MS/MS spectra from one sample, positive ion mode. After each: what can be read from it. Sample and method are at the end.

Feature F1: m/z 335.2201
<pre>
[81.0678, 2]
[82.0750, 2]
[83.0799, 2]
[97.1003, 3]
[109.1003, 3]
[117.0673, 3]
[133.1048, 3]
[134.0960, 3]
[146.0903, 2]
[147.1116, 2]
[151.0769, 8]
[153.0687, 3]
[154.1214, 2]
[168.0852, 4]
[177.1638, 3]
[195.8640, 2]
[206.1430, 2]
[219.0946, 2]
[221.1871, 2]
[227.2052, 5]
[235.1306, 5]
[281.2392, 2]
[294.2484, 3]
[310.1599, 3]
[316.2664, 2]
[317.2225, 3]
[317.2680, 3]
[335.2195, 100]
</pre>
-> Tentative composition C18H32NaO4+. A better scan would help confirm this. Retention time: 223 s.

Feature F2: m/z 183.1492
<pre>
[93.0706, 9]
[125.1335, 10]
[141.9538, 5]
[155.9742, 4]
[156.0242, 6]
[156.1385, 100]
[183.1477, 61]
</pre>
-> Neutral losses: HCN to 156.1385. Small ions: 156.1385 C9H18NO+. Ranked ion formulas (unconfirmed): C10H19N2O+ 0.17. Retention time: 222 s.

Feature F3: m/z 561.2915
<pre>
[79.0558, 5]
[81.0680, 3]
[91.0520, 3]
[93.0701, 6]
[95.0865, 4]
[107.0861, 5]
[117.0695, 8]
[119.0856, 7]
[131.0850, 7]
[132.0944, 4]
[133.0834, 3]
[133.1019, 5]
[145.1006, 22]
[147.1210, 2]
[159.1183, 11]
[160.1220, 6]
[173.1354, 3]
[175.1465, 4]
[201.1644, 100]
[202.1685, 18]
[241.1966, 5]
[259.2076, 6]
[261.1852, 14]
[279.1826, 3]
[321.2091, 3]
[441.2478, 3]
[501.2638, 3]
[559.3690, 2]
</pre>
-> Tentative composition C27H45O12+. Another ion of the same compound would help confirm this. Confidence 0.55. Retention time: 225 s.
Peak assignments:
- 261.1852: C17H25O2+
- 201.1644: C15H21+
- 145.1006: C11H13+
- 133.1019: C10H13+
- 131.0850: C10H11+
- 119.0856: C9H11+
- 117.0695: C9H9+
- 107.0861: C8H11+
- 93.0701: C7H9+

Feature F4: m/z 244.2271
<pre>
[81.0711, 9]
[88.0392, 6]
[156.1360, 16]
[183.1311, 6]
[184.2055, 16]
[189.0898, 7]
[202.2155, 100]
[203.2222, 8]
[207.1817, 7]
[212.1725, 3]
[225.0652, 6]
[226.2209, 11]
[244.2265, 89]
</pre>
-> The ion is C14H30NO2+. A better scan would help confirm this. Retention time: 226 s.

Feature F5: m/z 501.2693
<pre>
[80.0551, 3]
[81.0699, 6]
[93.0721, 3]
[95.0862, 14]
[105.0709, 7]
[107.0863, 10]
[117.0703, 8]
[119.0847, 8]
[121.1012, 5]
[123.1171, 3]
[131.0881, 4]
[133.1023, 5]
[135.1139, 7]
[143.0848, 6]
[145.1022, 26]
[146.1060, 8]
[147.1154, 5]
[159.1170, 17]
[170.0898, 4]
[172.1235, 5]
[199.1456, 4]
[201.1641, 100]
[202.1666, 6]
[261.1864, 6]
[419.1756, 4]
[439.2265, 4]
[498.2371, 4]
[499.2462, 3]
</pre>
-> Tentative composition C25H41O10+. A better scan would help confirm this. Confidence 0.78. Retention time: 224 s.
Peak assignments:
- 201.1641: C15H21+
- 159.1170: C12H15+
- 145.1022: C11H13+
- 143.0848: C11H11+
- 121.1012: C9H13+
- 119.0847: C9H11+
- 117.0703: C9H9+
- 107.0863: C8H11+
- 95.0862: C7H11+
- 81.0699: C6H9+

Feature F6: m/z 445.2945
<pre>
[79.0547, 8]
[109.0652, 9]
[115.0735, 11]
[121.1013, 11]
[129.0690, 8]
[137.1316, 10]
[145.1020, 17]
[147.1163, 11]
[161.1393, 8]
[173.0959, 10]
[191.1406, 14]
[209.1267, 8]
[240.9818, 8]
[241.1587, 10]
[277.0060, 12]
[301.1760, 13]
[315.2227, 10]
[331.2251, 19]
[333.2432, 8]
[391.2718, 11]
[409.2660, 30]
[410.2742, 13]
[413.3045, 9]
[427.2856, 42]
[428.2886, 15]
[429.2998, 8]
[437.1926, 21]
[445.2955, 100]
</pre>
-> The ion is C27H41O5+. Retention time: 222 s.

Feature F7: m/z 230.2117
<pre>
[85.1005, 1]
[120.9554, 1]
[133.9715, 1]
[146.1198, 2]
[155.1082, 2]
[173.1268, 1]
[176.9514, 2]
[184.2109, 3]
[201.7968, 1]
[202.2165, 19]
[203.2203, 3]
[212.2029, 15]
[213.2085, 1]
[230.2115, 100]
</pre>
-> The ion is C13H28NO2+. A better scan would help confirm this. Retention time: 219 s.

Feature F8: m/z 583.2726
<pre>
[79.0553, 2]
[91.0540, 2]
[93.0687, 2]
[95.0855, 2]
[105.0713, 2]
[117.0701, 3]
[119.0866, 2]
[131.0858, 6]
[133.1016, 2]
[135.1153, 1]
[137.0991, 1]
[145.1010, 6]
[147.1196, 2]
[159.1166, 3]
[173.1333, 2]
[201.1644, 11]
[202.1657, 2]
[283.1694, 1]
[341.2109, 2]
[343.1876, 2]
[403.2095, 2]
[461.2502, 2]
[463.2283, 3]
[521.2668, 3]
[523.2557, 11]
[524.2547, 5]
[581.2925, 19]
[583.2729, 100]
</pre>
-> Tentative composition C27H44NaO12+. A better scan would help confirm this. Confidence 0.77. Retention time: 223 s.
Peak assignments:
- 583.2729: C27H44NaO12+ (precursor)
- 523.2557: C27H39O10+ loss of H5NaO2
- 461.2502: C24H38NaO7+ loss of C3H6O5
- 403.2095: C21H32NaO6+ loss of C6H12O6
- 343.1876: C19H28NaO4+
- 283.1694: C19H23O2+
- 201.1644: C15H21+
- 173.1333: C13H17+
- 159.1166: C12H15+
- 145.1010: C11H13+
- 133.1016: C10H13+
- 131.0858: C10H11+
- 119.0866: C9H11+
- 117.0701: C9H9+
- 95.0855: C7H11+
- 91.0540: C7H7+
- 79.0553: C6H7+

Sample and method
Source: Homo sapiens
MS platform: maXis
Extract: 90% ethanol
Material: feces (swab extract)
Data set: AMG 500 09202016
Keywords: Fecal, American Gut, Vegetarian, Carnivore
